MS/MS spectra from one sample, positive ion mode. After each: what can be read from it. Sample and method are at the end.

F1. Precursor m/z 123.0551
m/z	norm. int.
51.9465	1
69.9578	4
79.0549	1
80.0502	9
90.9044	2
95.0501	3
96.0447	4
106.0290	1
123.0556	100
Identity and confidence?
[M+H]+ of C6H6N2O; best candidate, uncertain: Nicotinamide, NC(=O)c1cccnc1. Class: Pyridines and derivatives. (p = 0.53). Retention time: 1250 s. Energy setting: 30.
Chance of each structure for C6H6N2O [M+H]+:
- Nicotinamide, NC(=O)c1cccnc1: 0.53
- Isonicotinamide, NC(=O)c1ccncc1: 0.05
- not listed: 0.42
Peak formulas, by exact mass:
- 80.0502 C5H6N+ loss of HNCO
- 96.0447 C5H6NO+ loss of HCN
- 106.0290 C6H4NO+ loss of NH3
- 123.0556 C6H7N2O+ (precursor)

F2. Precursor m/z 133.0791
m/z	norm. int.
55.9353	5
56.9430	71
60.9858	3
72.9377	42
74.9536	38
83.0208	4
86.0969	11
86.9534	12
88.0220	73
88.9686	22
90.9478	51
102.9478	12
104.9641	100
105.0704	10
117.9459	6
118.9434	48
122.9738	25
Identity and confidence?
Reads as inorganic or metal-containing ion. (p = 0.80) The spectrum may be mixed. Retention time: 1250 s. Energy setting: 30.

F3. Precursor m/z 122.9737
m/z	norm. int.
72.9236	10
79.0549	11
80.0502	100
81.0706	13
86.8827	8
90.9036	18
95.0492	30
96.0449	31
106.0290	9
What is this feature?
No confident formula. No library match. Retention time: 1250 s. Energy setting: 30.

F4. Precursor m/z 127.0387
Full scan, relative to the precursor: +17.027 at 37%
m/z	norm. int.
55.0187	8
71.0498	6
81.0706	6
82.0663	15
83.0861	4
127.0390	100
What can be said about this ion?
Ion formula probably C6H7O3+. Retention time: 1250 s. Energy setting: 30.

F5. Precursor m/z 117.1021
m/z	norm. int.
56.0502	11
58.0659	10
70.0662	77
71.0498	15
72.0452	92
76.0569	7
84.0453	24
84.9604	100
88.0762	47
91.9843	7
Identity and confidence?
C5H13N2O+; most likely C5H12N2O as [M+H]+. No structure assigned. (p = 0.90) The spectrum may be mixed. Retention time: 1251 s. Energy setting: 30.
Chance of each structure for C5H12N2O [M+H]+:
- Tetramethylurea, CN(C)C(=O)N(C)C: 0.56
- not listed: 0.44
Peak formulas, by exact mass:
- 56.0502 C3H6N+ loss of C2H7NO
- 58.0659 C3H8N+ loss of C2H5NO
- 70.0662 C4H8N+ loss of CH5NO
- 71.0498 C4H7O+ loss of CH6N2
- 72.0452 C3H6NO+ loss of C2H7N
- 88.0762 C4H10NO+ loss of CH3N

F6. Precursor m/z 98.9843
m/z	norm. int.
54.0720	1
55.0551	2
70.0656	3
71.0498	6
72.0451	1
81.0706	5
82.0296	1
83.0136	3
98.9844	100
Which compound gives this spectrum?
No confident formula. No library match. Retention time: 1251 s. Energy setting: 30.

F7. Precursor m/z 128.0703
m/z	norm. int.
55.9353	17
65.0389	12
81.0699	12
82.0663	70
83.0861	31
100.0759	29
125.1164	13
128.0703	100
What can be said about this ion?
Ion formula probably C6H10NO2+. Class: Carboxylic acids and derivatives. (p = 0.87). Retention time: 1251 s. Energy setting: 30.
Chance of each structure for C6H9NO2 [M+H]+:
- 4-methyl-2-oxa-5-azabicyclo[2.2.1]heptan-3-one, CC12CC(CN1)OC2=O: 0.20
- 3-hydroxy-4-methyl-3,4-dihydro-2H-pyrrole-5-carbaldehyde, CC1C(C=O)=NCC1O: 0.12
- 2-aminohexa-2,5-dienoic acid, C=CCC=C(N)C(=O)O: 0.08
- not listed: 0.60
Peak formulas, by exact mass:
- 65.0389 C5H5+ loss of CH5NO2
- 82.0663 C5H8N+ loss of CH2O2
- 100.0759 C5H10NO+ loss of CO
- 128.0703 C6H10NO2+ (precursor)

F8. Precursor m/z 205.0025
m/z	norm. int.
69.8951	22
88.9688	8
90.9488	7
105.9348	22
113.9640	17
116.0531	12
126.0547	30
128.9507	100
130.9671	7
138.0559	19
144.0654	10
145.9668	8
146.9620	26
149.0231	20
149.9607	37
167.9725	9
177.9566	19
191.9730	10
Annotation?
Reads as inorganic or metal-containing ion. (p = 0.80). Retention time: 1253 s. Energy setting: 30.

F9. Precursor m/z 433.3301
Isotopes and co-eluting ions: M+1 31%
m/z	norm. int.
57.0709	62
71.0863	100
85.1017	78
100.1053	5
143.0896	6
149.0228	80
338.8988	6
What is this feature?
Ion formula probably C27H45O4+. This spectrum alone may not be enough to confirm it. (p = 0.75). Retention time: 1253 s. Energy setting: 30.
Peak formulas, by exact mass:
- 57.0709 C4H9+
- 71.0863 C5H11+
- 85.1017 C6H13+
- 149.0228 C8H5O3+

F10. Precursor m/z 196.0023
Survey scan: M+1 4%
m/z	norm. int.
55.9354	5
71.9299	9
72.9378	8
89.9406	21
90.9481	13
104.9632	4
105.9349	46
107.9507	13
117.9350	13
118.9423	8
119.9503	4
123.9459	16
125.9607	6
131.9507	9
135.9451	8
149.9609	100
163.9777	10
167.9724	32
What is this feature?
Reads as inorganic or metal-containing ion. (p = 0.80). Retention time: 1253 s. Energy setting: 30.

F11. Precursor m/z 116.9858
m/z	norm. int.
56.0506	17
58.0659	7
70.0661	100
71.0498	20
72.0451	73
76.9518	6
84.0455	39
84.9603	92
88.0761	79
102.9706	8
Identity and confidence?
Losses from the precursor: CH4O to 84.9603. No confident formula. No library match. Retention time: 1253 s. Energy setting: 30.

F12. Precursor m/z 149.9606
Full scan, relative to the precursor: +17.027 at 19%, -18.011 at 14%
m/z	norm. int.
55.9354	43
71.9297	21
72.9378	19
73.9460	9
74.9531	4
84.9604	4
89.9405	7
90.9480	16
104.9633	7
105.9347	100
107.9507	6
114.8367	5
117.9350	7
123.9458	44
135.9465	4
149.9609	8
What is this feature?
Reads as inorganic or metal-containing ion. (p = 0.80). Retention time: 1254 s. Energy setting: 30.

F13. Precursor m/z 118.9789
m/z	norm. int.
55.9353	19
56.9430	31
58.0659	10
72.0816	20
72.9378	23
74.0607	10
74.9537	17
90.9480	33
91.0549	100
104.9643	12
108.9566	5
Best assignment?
Reads as inorganic or metal-containing ion. (p = 0.80). Retention time: 1255 s. Energy setting: 30.

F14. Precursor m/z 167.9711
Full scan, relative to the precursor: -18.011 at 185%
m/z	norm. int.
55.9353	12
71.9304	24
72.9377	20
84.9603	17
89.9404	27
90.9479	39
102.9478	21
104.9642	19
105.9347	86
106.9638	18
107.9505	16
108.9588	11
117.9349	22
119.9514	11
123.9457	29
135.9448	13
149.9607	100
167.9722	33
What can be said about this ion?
Reads as inorganic or metal-containing ion. (p = 0.80). Retention time: 1255 s. Energy setting: 30.

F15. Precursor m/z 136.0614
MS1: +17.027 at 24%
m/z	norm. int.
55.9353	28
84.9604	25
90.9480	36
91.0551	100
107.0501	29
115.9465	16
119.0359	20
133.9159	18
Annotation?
Ion formula probably C5H6N5+. Possibly formed in the source. Retention time: 1255 s. Energy setting: 30.

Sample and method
Species: Homo sapiens
Acquired on: Agilent 6545 QTOF
Material: breast cancer cells
Genotype: KDM2B knockdown (shKDM2B)
Extract: 80% methanol
Strain: MDA-MB-231
This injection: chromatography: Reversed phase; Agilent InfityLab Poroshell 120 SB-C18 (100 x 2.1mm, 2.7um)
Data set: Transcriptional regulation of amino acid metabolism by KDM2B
